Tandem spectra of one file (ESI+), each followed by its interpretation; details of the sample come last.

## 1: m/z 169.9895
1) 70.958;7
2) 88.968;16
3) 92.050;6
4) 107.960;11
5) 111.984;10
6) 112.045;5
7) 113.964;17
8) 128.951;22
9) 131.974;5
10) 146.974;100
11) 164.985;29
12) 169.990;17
Reads as inorganic or metal-containing ion. Confidence 0.80. Observed at 1.9 min.

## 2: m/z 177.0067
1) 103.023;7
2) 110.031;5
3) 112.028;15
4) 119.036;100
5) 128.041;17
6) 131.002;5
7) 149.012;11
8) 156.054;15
Reads as metal adduct ion. This scan alone may not settle the call. Confidence 0.82. Observed at 1.9 min.

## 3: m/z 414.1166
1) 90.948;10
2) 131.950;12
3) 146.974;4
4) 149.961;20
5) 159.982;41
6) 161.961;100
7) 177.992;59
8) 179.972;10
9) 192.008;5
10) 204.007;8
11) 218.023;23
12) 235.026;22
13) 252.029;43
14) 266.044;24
Likely iron adduct ion: FeC14H30O10+. Confidence 0.86. Observed at 1.9 min.

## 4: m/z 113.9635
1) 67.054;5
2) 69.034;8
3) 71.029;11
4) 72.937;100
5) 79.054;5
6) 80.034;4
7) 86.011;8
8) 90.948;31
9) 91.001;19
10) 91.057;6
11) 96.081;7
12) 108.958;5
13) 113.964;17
Likely iron adduct ion: FeC2H4NO+. Confidence 0.97. Observed at 2.1 min.

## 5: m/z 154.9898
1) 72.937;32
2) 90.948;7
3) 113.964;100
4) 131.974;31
Reads as inorganic or metal-containing ion. Confidence 0.80. Observed at 1.9 min.

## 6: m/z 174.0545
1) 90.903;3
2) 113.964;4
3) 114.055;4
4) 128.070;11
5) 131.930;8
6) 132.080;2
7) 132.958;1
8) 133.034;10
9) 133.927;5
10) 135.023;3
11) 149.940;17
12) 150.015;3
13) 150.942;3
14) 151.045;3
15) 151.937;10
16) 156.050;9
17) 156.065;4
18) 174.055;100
Ion formula probably C10H8NO2+. The call may need more than this one scan. Observed at 1.8 min.

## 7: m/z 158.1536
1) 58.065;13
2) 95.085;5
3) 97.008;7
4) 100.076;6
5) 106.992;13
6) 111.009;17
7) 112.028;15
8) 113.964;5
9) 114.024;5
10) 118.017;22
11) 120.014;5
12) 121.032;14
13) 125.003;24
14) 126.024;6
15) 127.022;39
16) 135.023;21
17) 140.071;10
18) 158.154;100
Ion formula probably C9H20NO+. The call may need more than this one scan. Some main peaks are unassigned, so the spectrum may be mixed. Observed at 1.8 min.

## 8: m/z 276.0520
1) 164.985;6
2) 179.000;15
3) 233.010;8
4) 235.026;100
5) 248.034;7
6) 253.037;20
Reads as metal adduct ion. Confidence 0.54. Observed at 1.8 min.

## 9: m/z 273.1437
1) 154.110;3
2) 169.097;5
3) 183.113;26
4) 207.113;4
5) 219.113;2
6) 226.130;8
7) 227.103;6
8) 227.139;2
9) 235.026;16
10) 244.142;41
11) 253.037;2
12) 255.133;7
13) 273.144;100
Likely formula C12H20N2O5 ([M+H]+, ion C12H21N2O5+). Confidence 0.80. Observed at 2.0 min.
Peak assignments: 169.097 C8H13N2O2+ | 183.113 C9H15N2O2+ loss of C3H6O3 | 207.113 C11H15N2O2+ loss of CH6O3 | 219.113 C12H15N2O2+ loss of 3 H2O | 226.130 C11H18N2O3+• | 227.103 C10H15N2O4+ loss of C2H6O | 227.139 C11H19N2O3+ loss of CH2O2 | 255.133 C12H19N2O4+ loss of H2O | 273.144 C12H21N2O5+ (precursor)

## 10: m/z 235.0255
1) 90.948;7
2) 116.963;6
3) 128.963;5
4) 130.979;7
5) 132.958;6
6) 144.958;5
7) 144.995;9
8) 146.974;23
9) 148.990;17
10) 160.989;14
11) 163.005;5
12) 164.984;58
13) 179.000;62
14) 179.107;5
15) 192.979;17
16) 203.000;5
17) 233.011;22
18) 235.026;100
Likely iron adduct ion: FeC7H15O5+. Confidence 0.94. Observed at 1.8 min.

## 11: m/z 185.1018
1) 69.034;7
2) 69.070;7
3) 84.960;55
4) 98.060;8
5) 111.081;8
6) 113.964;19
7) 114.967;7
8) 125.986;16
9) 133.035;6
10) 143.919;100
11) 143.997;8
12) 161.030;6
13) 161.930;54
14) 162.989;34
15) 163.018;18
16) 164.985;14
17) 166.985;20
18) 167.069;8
Ion formula probably C6H17O6+. Another ion of the same compound would help confirm this. Some main peaks are unassigned, so the spectrum may be mixed. Observed at 2.0 min.

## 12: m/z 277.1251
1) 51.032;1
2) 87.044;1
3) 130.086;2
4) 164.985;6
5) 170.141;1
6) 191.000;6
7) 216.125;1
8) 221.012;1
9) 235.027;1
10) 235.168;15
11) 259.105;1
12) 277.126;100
Fragments with one fitting formula: 87.044 C4H7O2+. Formula: undetermined. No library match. Observed at 2.0 min.

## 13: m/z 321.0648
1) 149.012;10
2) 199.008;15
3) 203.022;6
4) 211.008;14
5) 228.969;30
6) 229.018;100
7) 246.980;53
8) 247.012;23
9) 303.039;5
Likely iron adduct ion: FeC15H18N2ONa+. This scan alone may not settle the call. Confidence 0.71. Observed at 2.0 min.

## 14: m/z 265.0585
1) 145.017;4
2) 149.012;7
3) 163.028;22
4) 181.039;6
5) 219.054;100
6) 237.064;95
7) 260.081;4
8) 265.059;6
Reads as metal adduct ion. Confidence 0.74. Observed at 1.9 min.

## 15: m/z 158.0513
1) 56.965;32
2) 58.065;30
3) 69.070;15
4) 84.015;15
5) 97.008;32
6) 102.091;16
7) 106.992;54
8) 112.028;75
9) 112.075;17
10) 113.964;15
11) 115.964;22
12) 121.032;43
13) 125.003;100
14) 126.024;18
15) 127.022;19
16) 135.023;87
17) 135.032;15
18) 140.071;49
Precursor loses CH4O to 126.024. Fragments with one fitting formula: 112.075 C6H10NO+. Formula: undetermined. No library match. Observed at 1.9 min.

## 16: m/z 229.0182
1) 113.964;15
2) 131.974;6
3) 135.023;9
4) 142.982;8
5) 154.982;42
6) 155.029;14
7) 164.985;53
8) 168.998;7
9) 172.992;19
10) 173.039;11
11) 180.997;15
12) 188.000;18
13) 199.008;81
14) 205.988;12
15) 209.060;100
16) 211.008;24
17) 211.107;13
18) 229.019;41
Likely iron adduct ion: FeC5H17O4S+. This scan alone may not settle the call. Confidence 0.87. Observed at 2.0 min.

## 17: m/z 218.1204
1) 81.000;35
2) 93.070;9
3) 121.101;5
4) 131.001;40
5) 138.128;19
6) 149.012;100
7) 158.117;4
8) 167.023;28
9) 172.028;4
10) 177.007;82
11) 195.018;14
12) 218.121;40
Ion formula probably C10H20NO2S+. Some main peaks are unassigned, so the spectrum may be mixed. Observed at 2.0 min.

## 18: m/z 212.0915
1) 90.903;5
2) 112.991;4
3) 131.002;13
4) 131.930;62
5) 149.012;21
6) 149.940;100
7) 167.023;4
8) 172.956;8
Ion formula probably C10H14NO4+. This scan alone may not settle the call. Some main peaks are unassigned, so the spectrum may be mixed. Observed at 2.1 min.

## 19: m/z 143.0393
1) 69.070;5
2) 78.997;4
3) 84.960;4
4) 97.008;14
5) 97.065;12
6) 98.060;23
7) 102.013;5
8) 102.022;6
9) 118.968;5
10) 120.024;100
Fragments with one fitting formula: 98.060 C5H8NO+, 97.065 C6H9O+. Formula: undetermined. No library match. Observed at 2.0 min.

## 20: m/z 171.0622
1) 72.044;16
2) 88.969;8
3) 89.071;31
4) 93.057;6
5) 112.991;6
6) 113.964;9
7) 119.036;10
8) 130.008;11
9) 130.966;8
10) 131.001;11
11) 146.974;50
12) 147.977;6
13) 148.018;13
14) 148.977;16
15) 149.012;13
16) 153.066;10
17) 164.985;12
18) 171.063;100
The ion is C6H12NaO4+. Another ion of the same compound would help confirm this. Observed at 1.8 min.

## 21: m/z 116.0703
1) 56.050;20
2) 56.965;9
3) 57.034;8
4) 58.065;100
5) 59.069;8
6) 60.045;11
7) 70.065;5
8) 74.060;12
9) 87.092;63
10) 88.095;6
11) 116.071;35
Likely formula C5H9NO2 ([M+H]+, ion C5H10NO2+). Confidence 0.86. Observed at 2.1 min.
Peak assignments: 56.050 C3H6N+ loss of C2H4O2 | 57.034 C3H5O+ loss of C2H5NO | 58.065 C3H8N+ loss of C2H2O2 | 60.045 C2H6NO+ loss of C3H4O | 70.065 C4H8N+ loss of CH2O2 | 74.060 C3H8NO+ loss of C2H2O | 116.071 C5H10NO2+ (precursor)

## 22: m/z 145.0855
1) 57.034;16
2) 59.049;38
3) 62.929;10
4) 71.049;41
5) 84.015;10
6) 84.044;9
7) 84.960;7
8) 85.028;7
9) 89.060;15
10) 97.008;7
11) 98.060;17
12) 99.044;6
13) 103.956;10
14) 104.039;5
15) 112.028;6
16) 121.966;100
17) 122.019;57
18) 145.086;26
Ion formula probably C7H13O3+. Some main peaks are unassigned, so the spectrum may be mixed. Observed at 1.9 min.

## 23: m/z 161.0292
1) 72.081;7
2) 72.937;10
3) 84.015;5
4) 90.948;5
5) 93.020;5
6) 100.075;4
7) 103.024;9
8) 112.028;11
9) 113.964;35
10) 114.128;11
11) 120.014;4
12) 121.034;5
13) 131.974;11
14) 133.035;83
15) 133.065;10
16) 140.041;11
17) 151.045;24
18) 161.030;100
Precursor loses CO to 133.035. Formula: undetermined. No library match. Observed at 2.0 min.

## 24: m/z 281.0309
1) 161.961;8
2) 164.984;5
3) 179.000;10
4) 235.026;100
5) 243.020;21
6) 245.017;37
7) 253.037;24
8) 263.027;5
Precursor loses CO to 253.037, CH2O2 to 235.026. Formula: undetermined. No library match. Observed at 1.8 min.

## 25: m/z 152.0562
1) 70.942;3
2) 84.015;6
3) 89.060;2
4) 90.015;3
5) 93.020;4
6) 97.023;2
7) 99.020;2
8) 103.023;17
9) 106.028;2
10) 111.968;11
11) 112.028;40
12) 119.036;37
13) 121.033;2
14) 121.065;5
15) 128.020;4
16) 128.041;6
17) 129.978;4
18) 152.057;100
Reads as inorganic or metal-containing ion. This scan alone may not settle the call. Confidence 0.78. Observed at 1.9 min.

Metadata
Species: Equus quagga boehmi
Acquired on: Q Exactive
Preparation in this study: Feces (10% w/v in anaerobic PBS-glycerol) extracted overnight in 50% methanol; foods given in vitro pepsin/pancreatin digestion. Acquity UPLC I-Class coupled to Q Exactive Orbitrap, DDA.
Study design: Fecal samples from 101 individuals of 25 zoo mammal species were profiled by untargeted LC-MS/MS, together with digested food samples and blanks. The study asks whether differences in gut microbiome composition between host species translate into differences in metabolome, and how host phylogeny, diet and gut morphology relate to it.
Material: feces
Method: LC-MS/MS, Q Exactive, DDA
Extract: 50% methanol
Study: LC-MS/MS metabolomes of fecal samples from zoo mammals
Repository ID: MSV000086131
